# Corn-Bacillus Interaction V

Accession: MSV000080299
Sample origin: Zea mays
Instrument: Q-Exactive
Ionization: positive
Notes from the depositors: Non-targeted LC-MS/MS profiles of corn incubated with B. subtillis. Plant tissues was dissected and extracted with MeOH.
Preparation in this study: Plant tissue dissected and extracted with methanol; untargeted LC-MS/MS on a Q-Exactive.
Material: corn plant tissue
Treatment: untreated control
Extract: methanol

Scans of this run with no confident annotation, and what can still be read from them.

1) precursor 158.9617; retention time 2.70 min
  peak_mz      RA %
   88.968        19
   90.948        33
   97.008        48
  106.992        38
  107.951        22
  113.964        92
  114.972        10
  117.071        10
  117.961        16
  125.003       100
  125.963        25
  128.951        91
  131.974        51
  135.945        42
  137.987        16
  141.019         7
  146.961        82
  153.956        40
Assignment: Likely inorganic or metal-containing ion.

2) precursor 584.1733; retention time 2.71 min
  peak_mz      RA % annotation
  110.060         8 C6H8NO+
  122.060         4
  123.046         2
  127.039         4
  138.055        34 C7H8NO2+
  139.058         4
  166.050       100 C8H8NO3+
  167.053        10
  194.045        22 C9H8NO4+
  195.051         2
Assignment: Best ion formula, uncertain: C24H30N3O14+.

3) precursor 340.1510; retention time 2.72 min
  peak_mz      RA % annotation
   80.949         3
  105.071         2
  121.065        22  C8H9O+
  123.045         3
  130.088         4
  138.057         2
  154.052         2
  163.041         8
  166.050       100 C8H8NO3+ loss of C7H14N2O3
  167.056        12
  198.152        10
  204.141         4
  212.167         6
  222.152        12
  227.130         3
  258.174        15
  277.123         3
  294.211         2
Assignment: Best ion formula, uncertain: C15H22N3O6+.

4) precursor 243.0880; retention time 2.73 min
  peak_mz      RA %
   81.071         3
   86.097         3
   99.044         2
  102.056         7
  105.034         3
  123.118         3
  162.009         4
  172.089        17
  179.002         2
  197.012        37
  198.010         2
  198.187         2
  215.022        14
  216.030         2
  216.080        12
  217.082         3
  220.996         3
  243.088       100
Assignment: Best ion formula, uncertain: C12H11N4O2+. This scan alone may not settle the call.

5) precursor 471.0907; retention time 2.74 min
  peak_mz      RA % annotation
   85.905         2
  109.102         2  C8H13+
  125.869         2
  130.051        11
  140.071         2
  185.045        12 C8H9O5+
  308.028        13 C15H9NaO6+•
  309.036        22 C15H10NaO6+ loss of C6H10O5
  471.090       100 C21H20NaO11+ precursor
Assignment: [M+Na]+ of C21H20O11; probably Kaempferol-3-O-glucoside, O=c1c(OC2OC(CO)C(O)C(O)C2O)c(-c2ccc(O)cc2)oc2cc(O)cc(O)c12 or a near isomer. Class: Flavonoids.
Possible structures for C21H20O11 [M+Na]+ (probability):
- 0.79 Kaempferol-3-O-glucoside, O=c1c(OC2OC(CO)C(O)C(O)C2O)c(-c2ccc(O)cc2)oc2cc(O)cc(O)c12
- 0.04 kaempferol 3-O-glucofuranoside, O=c1c(OC2OC(C(O)CO)C(O)C2O)c(-c2ccc(O)cc2)oc2cc(O)cc(O)c12
- 0.17 other

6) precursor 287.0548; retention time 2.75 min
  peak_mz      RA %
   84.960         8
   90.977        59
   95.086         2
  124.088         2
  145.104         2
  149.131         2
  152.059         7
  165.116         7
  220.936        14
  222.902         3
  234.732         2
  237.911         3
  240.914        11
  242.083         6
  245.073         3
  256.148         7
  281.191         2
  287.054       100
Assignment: Likely inorganic or metal-containing ion.

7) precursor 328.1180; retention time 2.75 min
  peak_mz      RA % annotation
   81.070         3
   90.977         3
  119.050         4
  123.043         2
  123.118         7
  124.088         2
  143.095         3
  147.044       100 C9H7O2+ loss of C9H11NO3
  148.047        12
  164.047         2
  183.065         3
  202.110         8
  207.126         4
  216.125         3
  267.092         9
  283.086        10
  311.076        13
  312.083         2
Assignment: Best ion formula, uncertain: C18H18NO5+. Another ion of the same compound would help confirm this.

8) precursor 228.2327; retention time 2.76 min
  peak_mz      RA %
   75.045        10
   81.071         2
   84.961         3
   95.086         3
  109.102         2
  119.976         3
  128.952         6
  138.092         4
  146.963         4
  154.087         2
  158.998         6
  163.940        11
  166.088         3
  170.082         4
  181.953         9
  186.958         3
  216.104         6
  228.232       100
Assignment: Likely inorganic or metal-containing ion. This scan alone may not settle the call.
